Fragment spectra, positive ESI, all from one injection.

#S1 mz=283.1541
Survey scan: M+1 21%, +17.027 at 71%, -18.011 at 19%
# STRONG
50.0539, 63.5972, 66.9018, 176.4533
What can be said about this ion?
Best ion formula, uncertain: C15H23O5+. A better scan would help confirm this. Much of the strong signal is not assigned to this ion. Observed at 11.0 min. CE 30.

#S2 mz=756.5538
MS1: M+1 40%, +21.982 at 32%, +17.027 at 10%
# STRONG
587.5027 [C38H67O4+]
# MEDIUM
81.0701 [C6H9+], 170.0572 [C4H13NO4P+]
# WEAK
86.0761, 95.0856 [C7H11+], 109.1014 [C8H13+], 121.1009 [C9H13+], 184.0735 [C5H15NO4P+], 204.1222 [C9H18NO4+], 263.2377, 359.1714
What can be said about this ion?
Tentatively PE-NMe2(20:3(5Z,8Z,11Z)/15:0), CCCCCCCCC=CCC=CCC=CCCCC(=O)OCC(COP(=O)(O)OCCN(C)C)OC(=O)CCCCCCCCCCCCCC or a related isomer (C42H78NO8P, [M+H]+). (p = 0.53). Observed at 11.0 min. CE 30.
Possible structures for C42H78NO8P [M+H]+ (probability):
- PE-NMe2(15:0/20:3(5Z,8Z,11Z)), CCCCCCCCC=CCC=CCC=CCCCC(=O)OC(COC(=O)CCCCCCCCCCCCCC)COP(=O)(O)OCCN(C)C: 0.10
- PE-NMe2(20:3(5Z,8Z,11Z)/15:0), CCCCCCCCC=CCC=CCC=CCCCC(=O)OCC(COP(=O)(O)OCCN(C)C)OC(=O)CCCCCCCCCCCCCC: 0.06
- CCCCCC=CCC=CCCCCCCCC(=O)OCC(COP(=O)(O)OCCN(C)C)OC(=O)CCCCCCCC=CCCCCCCC (in silico): 0.03
- none of these: 0.81

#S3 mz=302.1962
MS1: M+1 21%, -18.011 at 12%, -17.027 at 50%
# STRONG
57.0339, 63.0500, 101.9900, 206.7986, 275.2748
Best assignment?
Best ion formula, uncertain: C15H28NO5+. A better scan would help confirm this. Much of the strong signal is not assigned to this ion. Observed at 11.0 min. CE 30.

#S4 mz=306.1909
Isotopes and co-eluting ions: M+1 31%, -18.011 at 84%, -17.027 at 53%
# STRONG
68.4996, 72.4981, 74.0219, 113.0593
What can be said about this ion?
Composition C14H28NO6+; not identified further. Another ion of the same compound would help confirm this. Much of the strong signal is not assigned to this ion. Observed at 11.0 min. CE 30.

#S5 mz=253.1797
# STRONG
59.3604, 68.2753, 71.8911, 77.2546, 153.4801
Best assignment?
Composition C15H25O3+; not identified further. A better scan would help confirm this. Much of the strong signal is not assigned to this ion. The spectrum may be mixed. Observed at 11.0 min. CE 30.

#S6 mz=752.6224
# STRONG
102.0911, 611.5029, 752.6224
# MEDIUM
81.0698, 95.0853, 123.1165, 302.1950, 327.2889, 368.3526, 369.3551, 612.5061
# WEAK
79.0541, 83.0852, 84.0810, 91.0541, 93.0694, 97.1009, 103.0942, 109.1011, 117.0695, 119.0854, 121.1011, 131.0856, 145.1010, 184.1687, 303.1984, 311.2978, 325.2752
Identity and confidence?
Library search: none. No confident formula. Fragments with one fitting formula: 145.1010 C11H13+, 123.1165 C9H15+, 119.0854 C9H11+, 117.0695 C9H9+, 109.1011 C8H13+, 102.0911 C5H12NO+, 95.0853 C7H11+, 91.0541 C7H7+, 83.0852 C6H11+, 81.0698 C6H9+. The spectrum may be mixed. Observed at 11.0 min. CE 30.

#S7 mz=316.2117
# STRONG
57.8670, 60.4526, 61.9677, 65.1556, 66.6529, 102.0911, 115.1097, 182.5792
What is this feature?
Best ion formula, uncertain: C16H30NO5+. Much of the strong signal is not assigned to this ion. The spectrum may be mixed. Observed at 11.0 min. CE 30.

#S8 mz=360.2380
# STRONG
88.1118 [C5H14N+], 99.0799 [C6H11O+], 118.3507, 186.9454
What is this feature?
Best ion formula, uncertain: C18H34NO6+. Another ion of the same compound would help confirm this. (p = 0.89) The spectrum may be mixed. Observed at 11.0 min. CE 30.

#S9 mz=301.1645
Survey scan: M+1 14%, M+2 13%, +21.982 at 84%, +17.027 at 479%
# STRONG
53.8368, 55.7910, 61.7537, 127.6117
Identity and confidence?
Best ion formula, uncertain: C15H25O6+. Another ion of the same compound would help confirm this. Much of the strong signal is not assigned to this ion. Observed at 11.0 min. CE 30.

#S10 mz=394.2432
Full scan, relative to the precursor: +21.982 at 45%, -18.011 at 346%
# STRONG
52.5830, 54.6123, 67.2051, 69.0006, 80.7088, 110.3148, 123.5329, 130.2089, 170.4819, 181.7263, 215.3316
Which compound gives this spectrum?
Best ion formula, uncertain: C18H36NO8+. Another ion of the same compound would help confirm this. Much of the strong signal is not assigned to this ion. Observed at 11.0 min. CE 30.

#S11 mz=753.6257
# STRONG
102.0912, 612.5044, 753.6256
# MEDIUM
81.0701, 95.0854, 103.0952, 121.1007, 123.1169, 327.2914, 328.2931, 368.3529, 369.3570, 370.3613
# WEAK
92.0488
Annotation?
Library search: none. No confident formula. Fragments with one fitting formula: 123.1169 C9H15+, 121.1007 C9H13+, 102.0912 C5H12NO+, 95.0854 C7H11+, 81.0701 C6H9+. The spectrum may be mixed. Observed at 11.0 min. CE 30.

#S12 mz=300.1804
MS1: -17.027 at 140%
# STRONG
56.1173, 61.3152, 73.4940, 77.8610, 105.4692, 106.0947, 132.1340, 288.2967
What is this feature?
Best ion formula, uncertain: C15H26NO5+. A better scan would help confirm this. Much of the strong signal is not assigned to this ion. Observed at 11.0 min. CE 30.

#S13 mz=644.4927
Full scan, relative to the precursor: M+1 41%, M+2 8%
# STRONG
89.0596 [C4H9O2+], 121.0572, 133.0860 [C6H13O3+], 177.1127 [C8H17O4+], 207.8381, 347.3217, 616.4351
What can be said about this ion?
Best ion formula, uncertain: C32H70NO11+. A better scan would help confirm this. (p = 0.70). Observed at 11.0 min. CE 30.
Possible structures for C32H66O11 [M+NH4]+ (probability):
- CCCCCCCCCCCCOCCOCCOCCOCCOCCOCCOCCOCCOCCOCCO: 0.22
- none of these: 0.78

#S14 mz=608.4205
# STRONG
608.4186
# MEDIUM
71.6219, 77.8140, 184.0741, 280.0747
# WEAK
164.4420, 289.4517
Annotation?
Best ion formula, uncertain: C36H60NNaO3P+. Another ion of the same compound would help confirm this. The spectrum may be mixed. Observed at 11.0 min. CE 30.

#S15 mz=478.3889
# STRONG
88.1120 [C5H14N+]
# MEDIUM
53.3550, 169.3787, 384.7298
What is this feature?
Best ion formula, uncertain: C29H52NO4+. Class: Steroids and steroid derivatives. A better scan would help confirm this. (p = 0.86) The spectrum may be mixed. Observed at 11.0 min. CE 30.

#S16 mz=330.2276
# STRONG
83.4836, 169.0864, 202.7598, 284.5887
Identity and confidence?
Best ion formula, uncertain: C17H32NO5+. A better scan would help confirm this. Much of the strong signal is not assigned to this ion. The spectrum may be mixed. Observed at 11.0 min. CE 30.

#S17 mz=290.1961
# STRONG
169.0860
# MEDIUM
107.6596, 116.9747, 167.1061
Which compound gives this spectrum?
Best ion formula, uncertain: C14H28NO5+. A better scan would help confirm this. Much of the strong signal is not assigned to this ion. The spectrum may be mixed. Observed at 11.0 min. CE 30.

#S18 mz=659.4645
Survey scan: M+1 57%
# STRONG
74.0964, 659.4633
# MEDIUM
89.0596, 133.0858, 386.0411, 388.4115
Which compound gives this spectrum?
Best ion formula, uncertain: C41H64NaO5+. Another ion of the same compound would help confirm this. Observed at 11.0 min. CE 30.

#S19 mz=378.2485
# STRONG
66.9026, 97.0649 [C6H9O+], 99.0440 [C5H7O2+], 113.0593 [C6H9O2+], 115.0756 [C6H11O2+], 123.0804 [C8H11O+], 234.2750
# MEDIUM
210.1591
Annotation?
Best ion formula, uncertain: C18H36NO7+. (p = 0.79) The spectrum may be mixed. Observed at 11.0 min. CE 30.

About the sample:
Organism or sample type: Caenorhabditis elegans
MS platform: Thermo Orbitrap ID-X Tribrid
Genotype: osm-8(dr170) mutant
Material: whole worms (day 1 adults)
Method: positive mode lipidomics, C18
Medium: NGM plates with OP50, 51 mM NaCl
Time: day 1 adult
This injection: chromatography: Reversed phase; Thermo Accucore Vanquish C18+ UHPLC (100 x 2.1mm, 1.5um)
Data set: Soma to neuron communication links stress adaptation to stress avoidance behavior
